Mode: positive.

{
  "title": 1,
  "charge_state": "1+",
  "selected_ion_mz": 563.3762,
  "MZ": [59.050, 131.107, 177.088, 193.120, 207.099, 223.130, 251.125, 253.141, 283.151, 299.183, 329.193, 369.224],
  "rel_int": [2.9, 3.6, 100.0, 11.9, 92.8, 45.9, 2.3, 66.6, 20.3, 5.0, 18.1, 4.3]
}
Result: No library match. Formula candidates: C27H56NaO10+ (score 0.26, explains 96%). Observed at 508 s.

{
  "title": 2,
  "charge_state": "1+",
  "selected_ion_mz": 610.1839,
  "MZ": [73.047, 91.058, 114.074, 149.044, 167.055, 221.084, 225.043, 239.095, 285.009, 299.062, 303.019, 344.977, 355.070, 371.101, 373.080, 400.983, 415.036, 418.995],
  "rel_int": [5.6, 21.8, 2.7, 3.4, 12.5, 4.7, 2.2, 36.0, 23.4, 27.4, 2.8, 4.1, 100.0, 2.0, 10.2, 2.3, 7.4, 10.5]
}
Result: Likely siloxane background ion. Estimated probability 0.95. Observed at 498 s.

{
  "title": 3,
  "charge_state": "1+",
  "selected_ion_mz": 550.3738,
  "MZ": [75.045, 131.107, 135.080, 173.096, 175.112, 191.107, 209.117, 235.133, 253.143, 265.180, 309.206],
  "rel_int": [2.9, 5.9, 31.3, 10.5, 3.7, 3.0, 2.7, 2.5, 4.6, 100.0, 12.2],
  "ion": ["", "C7H15O2+", "C9H11O+", "C12H13O+", "", "", "", "", "C14H21O4+", "C16H25O3+", "C18H29O4+"]
}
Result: Tentatively CCCCOCCOCC(O)COc1ccc(C(C)(C)c2ccc(OCC(O)COCCCC)cc2)cc1 (C31H48O7, [M+NH4]+). Likely class: Benzene and substituted derivatives. Estimated probability 0.65. Observed at 501 s.
Ranked candidates for C31H48O7 [M+NH4]+: CCCCOCCOCC(O)COc1ccc(C(C)(C)c2ccc(OCC(O)COCCCC)cc2)cc1, p=65%; CC(C)COCCOCC(O)COc1ccc(C(C)(C)c2ccc(OCC(O)COCC(C)C)cc2)cc1 (in silico), p=3%; not listed, p=32%

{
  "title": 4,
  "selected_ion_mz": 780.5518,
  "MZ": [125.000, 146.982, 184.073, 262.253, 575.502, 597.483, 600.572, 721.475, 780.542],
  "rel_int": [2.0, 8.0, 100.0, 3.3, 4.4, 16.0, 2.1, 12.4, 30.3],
  "ion": ["", "C2H5NaO4P+", "", "", "", "", "", "C39H71NaO8P+ (loss of C3H9N)", ""]
}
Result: Tentative composition C42H80NNaO8P+. Likely class: Glycerophospholipids. Estimated probability 0.62. Observed at 462 s.

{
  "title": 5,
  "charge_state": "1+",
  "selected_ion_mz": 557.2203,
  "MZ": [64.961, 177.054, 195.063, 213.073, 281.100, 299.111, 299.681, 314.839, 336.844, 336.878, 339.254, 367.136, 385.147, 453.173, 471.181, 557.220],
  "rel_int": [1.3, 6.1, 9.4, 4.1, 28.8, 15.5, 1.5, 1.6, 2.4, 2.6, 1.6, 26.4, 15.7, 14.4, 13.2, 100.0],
  "ion": ["", "C10H9O3+", "C8H12NaO4+", "", "C12H18NaO6+", "C12H20NaO7+", "", "", "", "", "C20H35O4+", "C16H24NaO8+", "C16H26NaO9+", "C20H30NaO10+", "", "C24H38NaO13+ (precursor)"]
}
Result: [M+Na]+ of C24H38O13, probably CC(O)CC(=O)OC(C)CC(=O)OC(C)CC(=O)OC(C)CC(=O)OC(C)CC(=O)OC(C)CC(=O)O. Likely class: Carboxylic acids and derivatives. Estimated probability 0.79. Observed at 407 s.
Ranked candidates for C24H38O13 [M+Na]+: CC(O)CC(=O)OC(C)CC(=O)OC(C)CC(=O)OC(C)CC(=O)OC(C)CC(=O)OC(C)CC(=O)O, p=79%; not listed, p=21%

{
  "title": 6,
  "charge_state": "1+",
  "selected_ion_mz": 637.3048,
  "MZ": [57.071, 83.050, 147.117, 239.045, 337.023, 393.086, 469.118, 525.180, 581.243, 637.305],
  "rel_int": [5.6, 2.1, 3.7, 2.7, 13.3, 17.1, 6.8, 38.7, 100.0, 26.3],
  "ion": ["C4H9+", "", "", "", "", "", "", "C29H25N4O6+", "C33H33N4O6+ (loss of C4H8)", "C37H41N4O6+ (precursor)"]
}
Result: C37H41N4O6+; most likely C37H40N4O6 as [M+H]+. No structure assigned. Likely class: Tetrapyrroles and derivatives. This scan alone may not settle the call. Estimated probability 0.82. Observed at 492 s.
Ranked candidates for C37H40N4O6 [M+H]+: C=Cc1c(C)c2cc3nc(c(CC(=O)OC)c4nc(cc5[nH]c(cc1[nH]2)c(C)c5CC)C(C)=C4C(=O)OC)C(=CCC(=O)OC)C3C, p=21%; C=Cc1c(C)c2cc3nc(c(CCC(=O)OC)c4nc(cc5[nH]c(cc1[nH]2)c(C)c5CC)C(C)=C4C(=O)OC)C(CCC(=O)O)=C3C, p=3%; not listed, p=76%

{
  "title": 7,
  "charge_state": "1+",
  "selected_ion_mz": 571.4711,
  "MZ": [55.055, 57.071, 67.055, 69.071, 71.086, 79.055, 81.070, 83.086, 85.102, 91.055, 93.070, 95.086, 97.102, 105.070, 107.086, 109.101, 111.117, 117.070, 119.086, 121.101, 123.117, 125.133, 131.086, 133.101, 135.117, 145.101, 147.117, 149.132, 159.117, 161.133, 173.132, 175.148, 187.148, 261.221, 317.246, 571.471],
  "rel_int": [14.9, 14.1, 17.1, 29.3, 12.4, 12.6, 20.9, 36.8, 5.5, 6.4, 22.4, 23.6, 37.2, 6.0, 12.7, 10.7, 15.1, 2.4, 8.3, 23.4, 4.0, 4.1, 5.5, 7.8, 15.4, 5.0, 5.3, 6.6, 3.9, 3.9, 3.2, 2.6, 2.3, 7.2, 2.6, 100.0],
  "ion": ["C4H7+", "C4H9+", "C5H7+", "C5H9+", "C5H11+", "C6H7+", "C6H9+", "C6H11+", "C6H13+", "C7H7+", "C7H9+", "C7H11+", "C7H13+", "C8H9+", "C8H11+", "C8H13+", "C8H15+", "C9H9+", "C9H11+", "C9H13+", "C9H15+", "C9H17+", "C10H11+", "C10H13+", "C10H15+", "C11H13+", "C11H15+", "C11H17+", "C12H15+", "C12H17+", "C13H17+", "C13H19+", "C14H19+", "C18H29O+", "C21H33O2+", "C37H63O4+ (precursor)"]
}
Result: Tentative composition C37H63O4+. Observed at 460 s.

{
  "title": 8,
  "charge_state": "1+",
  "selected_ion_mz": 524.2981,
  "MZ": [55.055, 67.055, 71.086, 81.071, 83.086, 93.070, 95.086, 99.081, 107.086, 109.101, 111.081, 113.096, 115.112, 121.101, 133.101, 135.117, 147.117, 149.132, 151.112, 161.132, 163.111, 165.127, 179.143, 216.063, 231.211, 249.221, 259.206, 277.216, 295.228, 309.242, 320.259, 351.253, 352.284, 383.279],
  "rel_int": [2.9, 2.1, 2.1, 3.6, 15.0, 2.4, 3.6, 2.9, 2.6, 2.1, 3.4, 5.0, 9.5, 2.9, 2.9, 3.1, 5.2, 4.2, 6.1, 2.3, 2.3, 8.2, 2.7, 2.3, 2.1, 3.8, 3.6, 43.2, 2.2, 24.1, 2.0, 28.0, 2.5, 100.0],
  "ion": ["", "", "", "", "C6H11+", "", "", "", "", "", "", "C7H13O+", "C7H15O+", "", "", "", "C11H15+", "C11H17+", "C10H15O+", "", "", "C11H17O+", "", "", "", "", "", "C18H29O2+", "", "C19H33O3+", "", "C21H35O4+", "", "C22H39O5+"]
}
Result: Tentative composition C24H47NO9P+. Likely class: Glycerophospholipids. Estimated probability 0.81. Observed at 410 s.

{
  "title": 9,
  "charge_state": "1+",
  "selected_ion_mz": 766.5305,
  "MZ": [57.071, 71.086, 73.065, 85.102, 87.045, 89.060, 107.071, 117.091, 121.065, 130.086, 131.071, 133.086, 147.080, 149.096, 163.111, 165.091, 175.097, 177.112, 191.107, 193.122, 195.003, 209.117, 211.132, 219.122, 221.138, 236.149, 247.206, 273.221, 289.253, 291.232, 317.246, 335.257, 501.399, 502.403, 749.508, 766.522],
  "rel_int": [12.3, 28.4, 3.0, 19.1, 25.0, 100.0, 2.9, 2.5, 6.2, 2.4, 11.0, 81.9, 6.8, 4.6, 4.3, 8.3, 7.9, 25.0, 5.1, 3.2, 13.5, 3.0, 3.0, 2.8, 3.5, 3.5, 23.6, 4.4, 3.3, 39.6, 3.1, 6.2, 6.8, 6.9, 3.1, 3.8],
  "ion": ["C4H9+", "C5H11+", "", "C6H13+", "C4H7O2+", "C4H9O2+", "", "", "C8H9O+", "", "C6H11O3+", "C6H13O3+", "C10H11O+", "C10H13O+", "C11H15O+", "C10H13O2+", "C8H15O4+", "C8H17O4+", "C12H15O2+", "", "", "", "", "", "", "", "C17H27O+", "C19H29O+", "", "C19H31O2+", "", "", "", "", "", ""]
}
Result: Tentatively CCCCCCCCCc1ccc(OCCOCCOCCOCCOCCOCCOCCOCCOCCOCCOCCOCCO)cc1 or a related isomer (C39H72O13, [M+NH4]+). Estimated probability 0.52. Observed at 506 s.
Ranked candidates for C39H72O13 [M+NH4]+: CCCCCCCCCc1ccc(OCCOCCOCCOCCOCCOCCOCCOCCOCCOCCOCCOCCO)cc1, p=33%; CCCCCCC(C)(C)c1ccc(OCCOCCOCCOCCOCCOCCOCCOCCOCCOCCOCCOCCO)cc1, p=4%; not listed, p=63%

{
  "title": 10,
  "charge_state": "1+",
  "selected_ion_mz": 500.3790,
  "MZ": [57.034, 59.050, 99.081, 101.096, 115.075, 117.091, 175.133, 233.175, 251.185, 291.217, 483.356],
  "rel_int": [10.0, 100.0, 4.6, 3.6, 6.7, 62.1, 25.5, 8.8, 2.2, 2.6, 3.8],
  "ion": ["C3H5O+", "C3H7O+", "C6H11O+", "", "C6H11O2+", "C6H13O2+", "C9H19O3+", "C12H25O4+", "", "", ""]
}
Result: [M+NH4]+ of C24H50O9, probably PPG (8), CC(O)COC(C)COC(C)COC(C)COC(C)COC(C)COC(C)COC(C)CO. Likely class: Organooxygen compounds. Estimated probability 0.72. Observed at 403 s.
Ranked candidates for C24H50O9 [M+NH4]+: PPG (8), CC(O)COC(C)COC(C)COC(C)COC(C)COC(C)COC(C)COC(C)CO, p=72%; CC(O)COC(C)COC(C)COC(C)COCC(C)OCC(C)OCC(C)OCC(C)O, p=6%; not listed, p=22%

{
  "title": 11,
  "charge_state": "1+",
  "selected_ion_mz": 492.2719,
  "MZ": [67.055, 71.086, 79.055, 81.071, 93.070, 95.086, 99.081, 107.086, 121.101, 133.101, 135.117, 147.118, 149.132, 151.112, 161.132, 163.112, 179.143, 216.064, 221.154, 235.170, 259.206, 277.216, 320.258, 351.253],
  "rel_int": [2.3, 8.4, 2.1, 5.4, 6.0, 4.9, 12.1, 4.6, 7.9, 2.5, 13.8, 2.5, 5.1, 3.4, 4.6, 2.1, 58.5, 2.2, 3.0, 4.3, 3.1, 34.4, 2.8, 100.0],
  "ion": ["", "C5H11+", "", "C6H9+", "C7H9+", "C7H11+", "C6H11O+", "C8H11+", "C9H13+", "", "C10H15+", "", "C11H17+", "", "C12H17+", "", "C12H19O+", "", "", "C15H23O2+", "", "C18H29O2+", "", "C21H35O4+"]
}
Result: Tentative composition C23H43NO8P+. Likely class: Glycerophospholipids. Estimated probability 0.78. Observed at 408 s.

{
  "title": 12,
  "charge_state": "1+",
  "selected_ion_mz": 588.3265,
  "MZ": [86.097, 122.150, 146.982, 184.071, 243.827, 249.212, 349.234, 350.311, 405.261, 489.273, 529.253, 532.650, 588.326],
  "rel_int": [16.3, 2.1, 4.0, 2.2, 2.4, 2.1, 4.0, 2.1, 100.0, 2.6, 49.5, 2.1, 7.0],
  "ion": ["C5H12N+", "", "C2H5NaO4P+", "", "", "", "", "", "C22H38NaO5+", "", "C24H43NaO9P+ (loss of C3H9N)", "", "C27H52NNaO9P+ (precursor)"]
}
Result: C27H52NNaO9P+; most likely C27H52NO9P as [M+Na]+. No structure assigned. Estimated probability 0.97. Observed at 413 s.
Ranked candidates for C27H52NO9P [M+Na]+: C[N+](C)(C)CCOP(=O)([O-])OCC(O)COC(=O)CCCCCCCCCC1CC1CCCCCC(=O)O (in silico), p=9%; COC(=O)CCCCCCCC=CCCCCCCCC(=O)OC(CO)COP(=O)([O-])OCC[N+](C)(C)C (in silico), p=3%; not listed, p=88%

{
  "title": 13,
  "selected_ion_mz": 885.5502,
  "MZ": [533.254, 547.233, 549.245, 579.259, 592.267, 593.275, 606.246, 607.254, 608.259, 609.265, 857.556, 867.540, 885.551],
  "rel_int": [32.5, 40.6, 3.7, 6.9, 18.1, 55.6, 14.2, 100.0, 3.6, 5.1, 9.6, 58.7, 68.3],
  "ion": ["C33H33N4O3+", "C33H31N4O4+", "", "C34H35N4O5+", "C37H38NO6+", "C35H37N4O5+", "C35H34N4O6+•", "C35H35N4O6+", "", "", "C54H73N4O5+ (loss of CO)", "C55H71N4O5+ (loss of H2O)", "C55H73N4O6+ (precursor)"]
}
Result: Tentatively Pheophytin-b, C=Cc1c(C)c2cc3nc(c4c5[nH]c(cc6nc(cc1[nH]2)C(C=O)=C6CC)c(C)c5C(=O)C4C(=O)OC)C(CCC(=O)OCC=C(C)CCCC(C)CCCC(C)CCCC(C)C)C3C or a related isomer (C55H72N4O6, [M+H]+). This scan alone may not settle the call. Estimated probability 0.57. Observed at 486 s.
Ranked candidates for C55H72N4O6 [M+H]+: Pheophytin-b, C=Cc1c(C)c2cc3nc(c4c5[nH]c(cc6nc(cc1[nH]2)C(C=O)=C6CC)c(C)c5C(=O)C4C(=O)OC)C(CCC(=O)OCC=C(C)CCCC(C)CCCC(C)CCCC(C)C)C3C, p=57%; not listed, p=43%

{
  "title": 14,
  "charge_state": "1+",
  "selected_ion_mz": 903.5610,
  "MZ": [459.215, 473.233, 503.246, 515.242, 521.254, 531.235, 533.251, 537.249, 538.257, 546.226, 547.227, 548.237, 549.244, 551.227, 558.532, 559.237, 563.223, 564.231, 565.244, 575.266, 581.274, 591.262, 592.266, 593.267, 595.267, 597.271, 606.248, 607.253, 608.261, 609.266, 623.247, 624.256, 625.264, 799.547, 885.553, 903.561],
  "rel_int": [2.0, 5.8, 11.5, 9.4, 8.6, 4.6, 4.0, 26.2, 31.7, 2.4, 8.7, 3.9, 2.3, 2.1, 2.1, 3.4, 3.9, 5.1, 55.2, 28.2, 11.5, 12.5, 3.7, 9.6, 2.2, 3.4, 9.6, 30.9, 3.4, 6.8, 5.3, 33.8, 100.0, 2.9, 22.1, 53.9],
  "ion": ["", "", "", "C32H35O6+", "", "", "", "C32H33N4O4+", "", "", "", "", "", "", "", "", "", "", "C33H33N4O5+", "C35H35N4O4+", "C34H37N4O5+", "C35H35N4O5+", "", "C36H37N2O6+", "", "", "C37H36NO7+", "C35H35N4O6+", "", "", "", "C35H36N4O7+•", "C35H37N4O7+", "", "C55H73N4O6+ (loss of H2O)", "C55H75N4O7+ (precursor)"]
}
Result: Tentatively C=Cc1c(C)c2cc3nc(c4c5nc(cc6[nH]c(cc1[nH]2)c(C)c6CC)C(C)=C5C(=O)OC4(O)C(=O)OC)C(CCC(=O)OCC=C(C)CCCC(C)CCCC(C)CCCC(C)C)C3C or a related isomer (C55H74N4O7, [M+H]+). Likely class: Tetrapyrroles and derivatives. Estimated probability 0.60. Observed at 488 s.
Ranked candidates for C55H74N4O7 [M+H]+: C=Cc1c(C)c2cc3nc(c4c5nc(cc6[nH]c(cc1[nH]2)c(C)c6CC)C(C)=C5C(=O)OC4(O)C(=O)OC)C(CCC(=O)OCC=C(C)CCCC(C)CCCC(C)CCCC(C)C)C3C, p=60%; not listed, p=40%

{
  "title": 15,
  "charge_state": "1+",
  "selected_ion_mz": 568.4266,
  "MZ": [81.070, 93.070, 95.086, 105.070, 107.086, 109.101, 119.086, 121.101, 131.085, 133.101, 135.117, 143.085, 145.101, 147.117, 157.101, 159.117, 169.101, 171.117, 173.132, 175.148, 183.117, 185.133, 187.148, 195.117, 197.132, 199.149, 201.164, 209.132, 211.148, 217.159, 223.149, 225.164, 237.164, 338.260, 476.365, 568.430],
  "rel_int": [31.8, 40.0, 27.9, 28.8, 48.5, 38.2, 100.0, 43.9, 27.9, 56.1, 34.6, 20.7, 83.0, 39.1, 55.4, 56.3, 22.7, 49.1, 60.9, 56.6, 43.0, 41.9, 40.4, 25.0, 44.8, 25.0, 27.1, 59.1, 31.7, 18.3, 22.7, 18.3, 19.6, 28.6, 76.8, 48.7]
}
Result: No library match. Formula candidates: C38H54N3O+ (score 0.15, explains 100%). By mass alone: 173.132 C13H17+, 171.117 C13H15+, 169.101 C13H13+, 159.117 C12H15+, 157.101 C12H13+, 147.117 C11H15+, 145.101 C11H13+, 143.085 C11H11+, 135.117 C10H15+, 133.101 C10H13+, 131.085 C10H11+, 121.101 C9H13+, 119.086 C9H11+, 109.101 C8H13+, 107.086 C8H11+, 105.070 C8H9+, 95.086 C7H11+, 93.070 C7H9+, 81.070 C6H9+. Observed at 490 s.

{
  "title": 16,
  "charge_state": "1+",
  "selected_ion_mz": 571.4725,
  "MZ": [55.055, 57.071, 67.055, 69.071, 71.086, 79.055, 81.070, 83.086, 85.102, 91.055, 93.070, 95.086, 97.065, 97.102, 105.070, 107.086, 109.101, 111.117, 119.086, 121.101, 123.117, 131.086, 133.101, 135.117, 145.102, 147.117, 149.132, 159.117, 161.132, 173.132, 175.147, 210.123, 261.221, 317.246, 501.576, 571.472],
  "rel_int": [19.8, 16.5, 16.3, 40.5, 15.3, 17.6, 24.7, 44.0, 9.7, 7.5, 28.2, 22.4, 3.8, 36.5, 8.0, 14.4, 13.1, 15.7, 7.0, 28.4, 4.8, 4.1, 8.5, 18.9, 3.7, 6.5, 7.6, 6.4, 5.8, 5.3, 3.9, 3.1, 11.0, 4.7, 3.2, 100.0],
  "ion": ["C4H7+", "C4H9+", "C5H7+", "C5H9+", "C5H11+", "C6H7+", "C6H9+", "C6H11+", "C6H13+", "C7H7+", "C7H9+", "C7H11+", "C6H9O+", "C7H13+", "C8H9+", "C8H11+", "C8H13+", "C8H15+", "C9H11+", "C9H13+", "C9H15+", "C10H11+", "C10H13+", "C10H15+", "C11H13+", "C11H15+", "C11H17+", "C12H15+", "C12H17+", "C13H17+", "", "", "C18H29O+", "C21H33O2+", "", "C37H63O4+ (precursor)"]
}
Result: Tentative composition C37H63O4+. Observed at 510 s.

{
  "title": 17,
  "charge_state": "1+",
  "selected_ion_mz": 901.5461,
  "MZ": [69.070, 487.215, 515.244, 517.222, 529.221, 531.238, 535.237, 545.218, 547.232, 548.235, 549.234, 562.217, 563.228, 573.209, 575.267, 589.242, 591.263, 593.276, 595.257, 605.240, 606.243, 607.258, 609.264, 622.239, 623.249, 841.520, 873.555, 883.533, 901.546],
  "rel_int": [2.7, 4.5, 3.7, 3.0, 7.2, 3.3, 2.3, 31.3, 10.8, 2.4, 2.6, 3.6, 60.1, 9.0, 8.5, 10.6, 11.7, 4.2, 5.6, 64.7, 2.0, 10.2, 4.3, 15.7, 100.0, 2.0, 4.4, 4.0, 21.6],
  "ion": ["", "", "", "", "C32H33O7+", "", "", "C33H29N4O4+", "", "", "", "", "C33H31N4O5+", "", "C35H35N4O4+", "", "C35H35N4O5+", "C35H37N4O5+", "C34H35N4O6+", "C35H33N4O6+", "", "C35H35N4O6+", "C36H37N2O7+", "", "C35H35N4O7+", "", "C54H73N4O6+ (loss of CO)", "", "C55H73N4O7+ (precursor)"]
}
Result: Tentative composition C55H73N4O7+. Estimated probability 0.64. Observed at 467 s.
Ranked candidates for C55H72N4O7 [M+H]+: C=CC1=C(C)C2=NC1=CC1=NC(=C(CC)C1=CO)C=c1[nH]c3c(c1C)C(=O)C(O)(C(=O)OC)C=3C1=NC(=C2)C(C)C1CCC(=O)OCC=C(C)CCCC(C)CCCC(C)CCCC(C)C, p=50%; not listed, p=50%

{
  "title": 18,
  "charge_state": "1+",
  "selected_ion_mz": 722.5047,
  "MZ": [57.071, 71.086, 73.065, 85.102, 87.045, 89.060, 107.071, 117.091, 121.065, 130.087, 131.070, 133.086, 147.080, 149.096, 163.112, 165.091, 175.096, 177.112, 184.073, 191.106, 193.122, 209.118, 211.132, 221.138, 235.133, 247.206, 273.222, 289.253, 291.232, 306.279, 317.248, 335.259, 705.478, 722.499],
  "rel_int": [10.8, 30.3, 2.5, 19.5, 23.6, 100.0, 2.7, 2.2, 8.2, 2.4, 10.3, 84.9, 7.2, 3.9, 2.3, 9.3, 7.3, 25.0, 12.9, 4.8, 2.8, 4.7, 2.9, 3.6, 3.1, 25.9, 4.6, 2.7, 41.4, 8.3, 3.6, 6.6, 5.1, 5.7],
  "ion": ["C4H9+", "C5H11+", "", "C6H13+", "C4H7O2+", "C4H9O2+", "", "", "C8H9O+", "", "C6H11O3+", "C6H13O3+", "C10H11O+", "", "", "C10H13O2+", "C8H15O4+", "C8H17O4+", "C9H12O4+•", "C12H15O2+", "", "C12H17O3+", "", "", "", "C17H27O+", "C19H29O+", "", "C19H31O2+", "C20H36NO+", "", "C21H35O3+", "C37H69O12+ (loss of NH3)", "C37H72NO12+ (precursor)"]
}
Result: Tentatively CCCCCCCCCc1ccc(OCCOCCOCCOCCOCCOCCOCCOCCOCCOCCOCCO)cc1 or a related isomer (C37H68O12, [M+NH4]+). Estimated probability 0.52. Observed at 507 s.
Ranked candidates for C37H68O12 [M+NH4]+: CCCCCCCCCc1ccc(OCCOCCOCCOCCOCCOCCOCCOCCOCCOCCOCCO)cc1, p=37%; CCCCCCC(C)(C)c1ccc(OCCOCCOCCOCCOCCOCCOCCOCCOCCOCCOCCO)cc1, p=11%; CCC(C)CCC(CC)c1ccc(OCCOCCOCCOCCOCCOCCOCCOCCOCCOCCOCCO)cc1, p=6%; not listed, p=46%

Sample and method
Organism: Chamaedorea metallica
Instrument: Orbitrap Fusion
Study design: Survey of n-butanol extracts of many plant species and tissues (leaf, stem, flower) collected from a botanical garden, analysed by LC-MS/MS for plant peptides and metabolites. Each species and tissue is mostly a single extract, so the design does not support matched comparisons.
Material: leaf
Setting: botanical garden, adult live plants
Title: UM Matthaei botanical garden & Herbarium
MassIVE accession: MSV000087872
